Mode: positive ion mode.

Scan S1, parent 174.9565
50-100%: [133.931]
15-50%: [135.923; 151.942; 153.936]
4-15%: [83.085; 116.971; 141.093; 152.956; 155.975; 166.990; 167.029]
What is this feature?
Likely inorganic or metal-containing ion. tR 6.8 min.

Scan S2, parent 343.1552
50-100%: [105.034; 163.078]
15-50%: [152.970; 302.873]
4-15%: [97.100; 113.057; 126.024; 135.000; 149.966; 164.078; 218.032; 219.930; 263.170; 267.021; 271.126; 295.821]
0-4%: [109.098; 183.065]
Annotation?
The ion is C20H23O5+. Much of the strong signal is not assigned to this ion. tR 6.8 min.

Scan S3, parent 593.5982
50-100%: [310.309 [C20H40NO+]]
15-50%: [311.316; 327.336 [C20H43N2O+]; 593.595 [precursor]]
4-15%: [91.059; 111.083; 177.113; 266.255; 309.326 [C20H41N2+]; 515.682; 542.009; 591.553]
0-4%: [99.044; 205.862; 233.789; 251.911; 310.358; 590.400]
Annotation?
Tentatively CCCCCCCCCCCCCCCCCC(=O)NCCNC(=O)CCCCCCCCCCCCCCCCC or a related isomer (C38H76N2O2, [M+H]+). Class: Fatty Acyls. tR 9.0 min.
Candidates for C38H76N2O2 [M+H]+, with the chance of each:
  CCCCCCCCCCCCCCCCCC(=O)NCCNC(=O)CCCCCCCCCCCCCCCCC (70%)
  none of these (30%)

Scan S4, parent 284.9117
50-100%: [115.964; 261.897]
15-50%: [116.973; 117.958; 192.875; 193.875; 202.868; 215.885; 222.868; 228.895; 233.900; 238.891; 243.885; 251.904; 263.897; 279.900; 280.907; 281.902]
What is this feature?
Not annotated. tR 8.2 min.

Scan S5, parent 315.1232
50-100%: [149.060 [C9H9O2+]]
15-50%: [105.034 [C7H5O+]; 150.062]
4-15%: [135.922; 151.179; 161.971; 181.089; 191.872; 192.880; 197.076; 207.035; 212.106; 218.864; 227.038; 229.008; 268.114; 282.050; 299.206]
Identity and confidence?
Tentatively Diethylene glycol dibenzoate, O=C(OCCOCCOC(=O)c1ccccc1)c1ccccc1 (C18H18O5, [M+H]+). tR 8.0 min.
Candidates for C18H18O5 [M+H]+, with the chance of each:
  Diethylene glycol dibenzoate, O=C(OCCOCCOC(=O)c1ccccc1)c1ccccc1 (70%)
  none of these (30%)

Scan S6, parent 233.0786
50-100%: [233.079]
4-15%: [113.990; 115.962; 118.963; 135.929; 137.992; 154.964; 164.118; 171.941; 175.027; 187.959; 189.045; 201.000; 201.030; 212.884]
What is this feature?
Best ion formula, uncertain: C11H14NaO4+. A better scan would help confirm this. tR 6.7 min.

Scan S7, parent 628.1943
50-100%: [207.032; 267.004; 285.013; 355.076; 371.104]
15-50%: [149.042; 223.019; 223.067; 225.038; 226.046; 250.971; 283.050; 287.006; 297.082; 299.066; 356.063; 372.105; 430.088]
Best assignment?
Likely siloxane background ion. A better scan would help confirm this. tR 7.9 min.

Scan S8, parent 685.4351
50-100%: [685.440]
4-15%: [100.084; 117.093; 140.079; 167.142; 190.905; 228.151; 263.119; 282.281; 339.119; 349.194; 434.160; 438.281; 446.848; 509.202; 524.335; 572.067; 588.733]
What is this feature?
The ion is C42H63NaO4P+. Another ion of the same compound would help confirm this. tR 9.0 min.

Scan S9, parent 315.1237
50-100%: [149.060 [C9H9O2+ from *CCOC(=O)c1ccccc1]]
15-50%: [105.034 [C7H5O+ benzoyl]]
4-15%: [115.073; 115.966; 129.994; 133.930; 137.101; 139.109; 154.997; 171.851; 188.161; 213.107; 241.027; 245.033; 251.203; 273.004; 279.161; 313.357]
Identity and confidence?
Likely Diethylene glycol dibenzoate, O=C(OCCOCCOC(=O)c1ccccc1)c1ccccc1 (C18H18O5, [M+H]+). tR 8.7 min.
Candidates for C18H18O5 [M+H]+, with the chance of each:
  Diethylene glycol dibenzoate, O=C(OCCOCCOC(=O)c1ccccc1)c1ccccc1 (83%)
  none of these (17%)

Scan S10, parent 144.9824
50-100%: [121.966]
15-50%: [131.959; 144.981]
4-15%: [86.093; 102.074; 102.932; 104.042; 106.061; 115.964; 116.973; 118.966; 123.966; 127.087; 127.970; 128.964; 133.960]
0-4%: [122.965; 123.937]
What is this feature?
Likely inorganic or metal-containing ion. tR 8.3 min.

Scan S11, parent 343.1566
50-100%: [163.076 [C10H11O2+]]
15-50%: [105.034 [C7H5O+]]
4-15%: [115.965; 141.010; 143.956; 162.909; 164.085; 173.068; 183.060; 209.078; 261.904; 263.201; 299.938; 304.010; 341.247; 341.412]
0-4%: [153.936; 175.039]
Identity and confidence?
Tentatively Di(propylene glycol) dibenzoate, CC(COCC(C)OC(=O)c1ccccc1)OC(=O)c1ccccc1 or a related isomer (C20H22O5, [M+H]+). A better scan would help confirm this. tR 7.5 min.
Candidates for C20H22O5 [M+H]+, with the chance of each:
  Di(propylene glycol) dibenzoate, CC(COCC(C)OC(=O)c1ccccc1)OC(=O)c1ccccc1 (49%)
  2-(2-benzoyloxypropoxy)propyl benzoate, CC(COC(=O)c1ccccc1)OCC(C)OC(=O)c1ccccc1 (8%)
  3-(3-benzoyloxypropoxy)propyl benzoate, O=C(OCCCOCCCOC(=O)c1ccccc1)c1ccccc1 (7%)
  none of these (36%)

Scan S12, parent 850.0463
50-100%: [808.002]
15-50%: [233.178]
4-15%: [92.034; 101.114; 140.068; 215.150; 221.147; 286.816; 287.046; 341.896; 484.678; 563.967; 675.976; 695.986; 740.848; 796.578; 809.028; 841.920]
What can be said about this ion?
Precursor loses C3H6 to 808.002. tR 8.3 min.

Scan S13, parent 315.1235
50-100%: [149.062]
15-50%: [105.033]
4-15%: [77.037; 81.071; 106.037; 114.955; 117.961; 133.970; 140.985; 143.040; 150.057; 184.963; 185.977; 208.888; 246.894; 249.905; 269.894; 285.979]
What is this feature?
The ion is C18H19O5+. Much of the strong signal is not assigned to this ion. tR 7.3 min.

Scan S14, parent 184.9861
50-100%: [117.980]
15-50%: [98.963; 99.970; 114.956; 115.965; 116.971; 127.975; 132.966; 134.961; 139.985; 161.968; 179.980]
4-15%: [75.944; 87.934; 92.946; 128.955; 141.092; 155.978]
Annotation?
Likely inorganic or metal-containing ion. A better scan would help confirm this. tR 7.6 min.

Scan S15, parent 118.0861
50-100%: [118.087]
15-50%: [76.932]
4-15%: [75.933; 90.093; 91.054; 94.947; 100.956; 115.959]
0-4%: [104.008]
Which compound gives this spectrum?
Best ion formula, uncertain: C5H12NO2+. tR 9.0 min.

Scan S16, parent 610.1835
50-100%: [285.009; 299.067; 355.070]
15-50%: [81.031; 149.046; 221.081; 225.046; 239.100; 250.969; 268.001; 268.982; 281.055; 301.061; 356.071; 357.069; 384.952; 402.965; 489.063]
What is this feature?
Unassigned. tR 8.5 min.

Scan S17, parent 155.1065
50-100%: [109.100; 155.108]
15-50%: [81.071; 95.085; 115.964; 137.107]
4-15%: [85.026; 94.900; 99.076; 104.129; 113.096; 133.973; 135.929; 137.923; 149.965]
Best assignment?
C9H15O2+; most likely C9H14O2 as [M+H]+. No structure assigned. tR 8.9 min.

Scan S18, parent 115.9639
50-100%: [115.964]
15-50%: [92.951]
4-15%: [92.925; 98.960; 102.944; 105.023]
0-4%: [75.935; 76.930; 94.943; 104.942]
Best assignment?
Likely inorganic or metal-containing ion. tR 7.4 min.

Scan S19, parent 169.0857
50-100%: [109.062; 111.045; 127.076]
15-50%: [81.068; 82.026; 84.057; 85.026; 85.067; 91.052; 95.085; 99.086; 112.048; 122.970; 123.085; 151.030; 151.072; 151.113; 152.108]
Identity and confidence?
Precursor loses C2H2O to 127.076, C2H2O3 to 95.085. By mass alone: 127.076 C7H11O2+, 111.045 C6H7O2+, 95.085 C7H11+. tR 9.1 min.

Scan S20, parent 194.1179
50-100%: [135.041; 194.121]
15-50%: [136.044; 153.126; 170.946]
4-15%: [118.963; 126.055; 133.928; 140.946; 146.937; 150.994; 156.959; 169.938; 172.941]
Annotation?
Precursor loses C5H8 to 126.055. By mass alone: 126.055 C6H8NO2+. tR 7.0 min.

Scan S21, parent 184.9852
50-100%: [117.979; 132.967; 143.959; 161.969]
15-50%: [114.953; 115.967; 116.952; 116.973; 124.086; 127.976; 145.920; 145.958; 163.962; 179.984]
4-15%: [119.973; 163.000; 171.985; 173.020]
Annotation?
Likely inorganic or metal-containing ion. A better scan would help confirm this. tR 7.1 min.

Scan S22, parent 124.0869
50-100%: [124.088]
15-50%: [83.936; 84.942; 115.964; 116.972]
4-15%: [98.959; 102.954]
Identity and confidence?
Likely inorganic or metal-containing ion. tR 7.1 min.

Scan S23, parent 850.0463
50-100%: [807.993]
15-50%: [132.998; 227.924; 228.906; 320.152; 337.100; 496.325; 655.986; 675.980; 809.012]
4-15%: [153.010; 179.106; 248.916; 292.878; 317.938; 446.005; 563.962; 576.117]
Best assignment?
No annotation. tR 8.0 min.

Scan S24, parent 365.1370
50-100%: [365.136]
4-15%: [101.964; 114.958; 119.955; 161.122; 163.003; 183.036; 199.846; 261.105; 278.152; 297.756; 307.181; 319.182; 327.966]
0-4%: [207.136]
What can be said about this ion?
Best ion formula, uncertain: C20H22NaO5+. Another ion of the same compound would help confirm this. tR 7.2 min.

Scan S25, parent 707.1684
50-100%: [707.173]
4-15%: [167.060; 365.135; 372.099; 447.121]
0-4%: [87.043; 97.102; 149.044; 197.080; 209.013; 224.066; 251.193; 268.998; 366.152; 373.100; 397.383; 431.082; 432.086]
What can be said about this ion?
By mass alone: 97.102 C7H13+, 87.043 C4H7O2+. tR 8.4 min.

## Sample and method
Acquired on: maXis
Preparation in this study: Stool extracted with ethanol/methanol, diluted 2x, injected in 50% MeOH. Bruker maXis Impact, C18 reversed-phase UHPLC, positive-mode LC-MS/MS.
Sample: run type: pooled QC
Title: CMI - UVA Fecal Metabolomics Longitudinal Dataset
